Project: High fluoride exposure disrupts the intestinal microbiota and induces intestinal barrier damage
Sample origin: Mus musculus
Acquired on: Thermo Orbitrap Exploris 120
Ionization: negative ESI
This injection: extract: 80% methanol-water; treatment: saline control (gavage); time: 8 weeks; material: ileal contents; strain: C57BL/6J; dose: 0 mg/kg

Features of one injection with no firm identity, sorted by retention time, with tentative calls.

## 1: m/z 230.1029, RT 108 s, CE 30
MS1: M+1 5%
{"mz_values": [58.0299,74.0247,108.9396,115.8949,116.0354,126.0926,144.1207,187.1087,188.1118,212.0918], "intensity_values": [87,999,25,26,62,46,29,141,334,45], "assignment": ["C2H4NO- (loss of C8H12O4)","C2H4NO2- (loss of C8H12O3)","","","C4H6NO3- (loss of C6H10O2)","C7H12NO- (loss of C3H4O4)","","","","C10H14NO4- (loss of H2O)"]}
Interpretation: Ion C10H16NO5-, likely [M-H]- of C10H17NO5; structure open. Class: Carboxylic acids and derivatives.

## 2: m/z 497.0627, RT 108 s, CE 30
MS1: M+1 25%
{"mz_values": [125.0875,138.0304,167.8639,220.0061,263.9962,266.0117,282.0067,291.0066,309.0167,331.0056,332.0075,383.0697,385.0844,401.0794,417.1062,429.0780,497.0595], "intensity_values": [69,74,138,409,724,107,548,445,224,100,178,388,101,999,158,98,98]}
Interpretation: Precursor loses SO3 to 417.1062. No confident formula. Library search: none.

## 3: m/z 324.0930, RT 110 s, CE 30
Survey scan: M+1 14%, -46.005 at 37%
{"mz_values": [60.0090,75.0087,113.0243,119.9037,125.8730,160.8422,164.0578,176.8975,244.1302,245.0664,263.0412,263.0768,296.1017], "intensity_values": [38,110,81,30,207,60,54,138,39,39,48,999,33], "assignment": ["","C2H3O3-","C5H5O3-","","","","","","","","C9H11O9- (loss of C2H7NO)","C10H15O8- (loss of CH3NO2)",""]}
Interpretation: Ion formula probably C11H18NO10-.

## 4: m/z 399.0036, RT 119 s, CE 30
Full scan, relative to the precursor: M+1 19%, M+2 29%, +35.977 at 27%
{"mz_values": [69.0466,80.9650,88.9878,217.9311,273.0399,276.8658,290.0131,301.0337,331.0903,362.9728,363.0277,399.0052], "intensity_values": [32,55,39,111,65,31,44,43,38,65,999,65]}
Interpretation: Precursor loses HCl to 363.0277. Ranked ion formulas (unconfirmed): C16H13ClO8P- (score 0.16, explains 45%). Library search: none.

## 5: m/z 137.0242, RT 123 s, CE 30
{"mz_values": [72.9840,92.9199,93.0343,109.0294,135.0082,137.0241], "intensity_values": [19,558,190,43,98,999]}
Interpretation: Ion formula C7H5O3-; adduct and structure open.

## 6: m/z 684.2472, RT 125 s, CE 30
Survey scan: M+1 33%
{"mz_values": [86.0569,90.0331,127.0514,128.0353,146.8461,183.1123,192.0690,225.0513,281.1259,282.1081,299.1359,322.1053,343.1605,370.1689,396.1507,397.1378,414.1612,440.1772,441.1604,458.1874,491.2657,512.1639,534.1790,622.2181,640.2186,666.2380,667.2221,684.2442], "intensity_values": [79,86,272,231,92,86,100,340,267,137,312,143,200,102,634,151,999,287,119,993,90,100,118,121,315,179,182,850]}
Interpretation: Precursor loses NH3 to 667.2221, H2O to 666.2380. No confident formula. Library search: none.

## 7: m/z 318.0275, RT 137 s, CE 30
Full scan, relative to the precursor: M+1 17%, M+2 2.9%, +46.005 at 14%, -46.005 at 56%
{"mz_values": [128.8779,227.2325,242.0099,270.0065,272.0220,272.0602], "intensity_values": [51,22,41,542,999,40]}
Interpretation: Precursor loses CH2O2 to 272.0220. Ranked ion formulas (unconfirmed): C14H9ClN3O4- (score 0.09, explains 77%). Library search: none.

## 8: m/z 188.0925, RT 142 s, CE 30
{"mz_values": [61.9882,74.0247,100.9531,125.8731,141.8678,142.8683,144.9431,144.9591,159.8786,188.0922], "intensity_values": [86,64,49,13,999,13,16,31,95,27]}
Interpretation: Ion formula probably C8H14NO4-. This spectrum alone may not be enough to confirm it. Some main peaks are unassigned, so the spectrum may be mixed. The spectrum may be mixed.

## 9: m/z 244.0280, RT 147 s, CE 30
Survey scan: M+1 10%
{"mz_values": [164.0713,200.0023,235.8617,244.0279], "intensity_values": [999,122,49,791], "assignment": ["C9H10NO2- (loss of SO3)","C7H6NO4S- (loss of C2H4O)","","C9H10NO5S- (precursor)"]}
Interpretation: Ion C9H10NO5S-, likely [M-H]- of C9H11NO5S; structure open.

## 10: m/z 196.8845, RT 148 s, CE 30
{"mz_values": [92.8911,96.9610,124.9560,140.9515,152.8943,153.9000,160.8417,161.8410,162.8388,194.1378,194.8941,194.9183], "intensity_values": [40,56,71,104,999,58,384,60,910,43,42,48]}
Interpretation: Reads as inorganic or metal-containing ion. The spectrum may be mixed.

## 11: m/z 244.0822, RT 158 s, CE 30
{"mz_values": [74.0245,87.0562,98.0990,113.0357,116.0354,125.0609,130.0870,143.1189,164.0715,182.0820,184.0617,187.1095,200.0016,200.1401,211.2407,214.2638,244.0822], "intensity_values": [414,200,79,307,228,269,993,657,956,157,226,93,198,999,68,70,386], "assignment": ["C2H4NO2- (loss of C8H10O4)","","","","C4H6NO3- (loss of C6H8O3)","C7H9O2- (loss of C3H5NO4)","C6H12NO2- (loss of C4H2O4)","","C9H10NO2- (loss of CH4O4)","C9H12NO3- (loss of CH2O3)","C8H10NO4- (loss of C2H4O2)","","","","","","C10H14NO6- (precursor)"]}
Interpretation: Ion formula C10H14NO6-; adduct and structure open. Class: Carboxylic acids and derivatives. The spectrum may be mixed.

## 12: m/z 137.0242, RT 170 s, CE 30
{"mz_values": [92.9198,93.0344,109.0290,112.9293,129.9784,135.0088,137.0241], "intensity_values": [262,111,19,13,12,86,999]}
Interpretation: Ion formula C7H5O3-; adduct and structure open.

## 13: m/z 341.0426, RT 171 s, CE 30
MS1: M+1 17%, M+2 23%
{"mz_values": [53.0795,63.0071,137.0242,167.0346], "intensity_values": [58,59,873,999], "assignment": ["","","C7H5O3-","C8H7O4- (loss of C7H7ClO3)"]}
Interpretation: Ion formula probably C15H14ClO7-.
Chance of each structure for C15H14O7 [M+Cl]-: Epigallocatechin, Oc1cc(O)c2c(c1)OC(c1cc(O)c(O)c(O)c1)C(O)C2: 0.30; something else: 0.70

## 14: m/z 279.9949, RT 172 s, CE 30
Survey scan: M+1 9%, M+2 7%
{"mz_values": [103.1258,168.0423,200.0019,240.8387,244.1302,279.9941], "intensity_values": [42,40,999,39,175,217], "assignment": ["","","C7H6NO4S- (loss of CH4O2S)","","","C8H10NO6S2- (precursor)"]}
Interpretation: Ion formula probably C8H10NO6S2-. This scan alone may not settle the call.

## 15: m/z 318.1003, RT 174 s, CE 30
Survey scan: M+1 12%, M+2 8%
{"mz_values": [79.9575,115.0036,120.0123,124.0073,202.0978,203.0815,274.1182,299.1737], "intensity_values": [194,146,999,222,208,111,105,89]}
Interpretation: Ranked ion formulas (unconfirmed): C13H20NO6S- (score 0.11, explains 62%). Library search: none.

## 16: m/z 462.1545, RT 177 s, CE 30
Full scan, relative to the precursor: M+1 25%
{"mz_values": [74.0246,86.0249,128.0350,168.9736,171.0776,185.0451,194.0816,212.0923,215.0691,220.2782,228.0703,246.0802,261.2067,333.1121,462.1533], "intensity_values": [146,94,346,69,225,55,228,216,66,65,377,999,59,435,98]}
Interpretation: Precursor loses C5H7NO3 to 333.1121. No confident formula. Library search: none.

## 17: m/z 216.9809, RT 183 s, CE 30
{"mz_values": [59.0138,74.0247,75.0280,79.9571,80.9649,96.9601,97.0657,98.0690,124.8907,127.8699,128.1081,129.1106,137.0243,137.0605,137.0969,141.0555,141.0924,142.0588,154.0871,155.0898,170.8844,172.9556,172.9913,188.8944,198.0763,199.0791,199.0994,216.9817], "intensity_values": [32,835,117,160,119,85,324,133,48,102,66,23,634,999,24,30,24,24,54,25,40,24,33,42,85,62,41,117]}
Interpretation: Ion C7H5O6S-, likely [M-H]- of C7H6O6S; structure open. The spectrum may be mixed.

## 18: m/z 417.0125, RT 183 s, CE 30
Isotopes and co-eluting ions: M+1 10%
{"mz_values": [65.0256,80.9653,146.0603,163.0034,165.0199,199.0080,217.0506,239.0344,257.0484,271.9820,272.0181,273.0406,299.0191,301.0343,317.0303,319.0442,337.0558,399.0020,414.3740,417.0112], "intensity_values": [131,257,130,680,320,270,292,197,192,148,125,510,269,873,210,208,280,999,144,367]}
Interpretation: Precursor loses H2O to 399.0020, SO3 to 337.0558. No confident formula. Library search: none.

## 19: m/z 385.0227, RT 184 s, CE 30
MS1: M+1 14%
{"mz_values": [62.9544,79.9576,79.9826,80.9651,84.9389,102.1037,114.0564,137.0242,165.0199,167.0347,245.9841,246.9911,253.0480,256.0649,285.0379,303.0511,385.0223], "intensity_values": [27,35,29,41,29,33,39,841,40,999,68,574,33,40,61,84,866], "assignment": ["","","","HO3S-","","","","C7H5O3-","","C8H7O4-","","C8H7O7S- (loss of C7H6O3)","","","","C15H11O7- (loss of H2O3S)","C15H13O10S- (precursor)"]}
Interpretation: Ion formula probably C15H13O10S-.
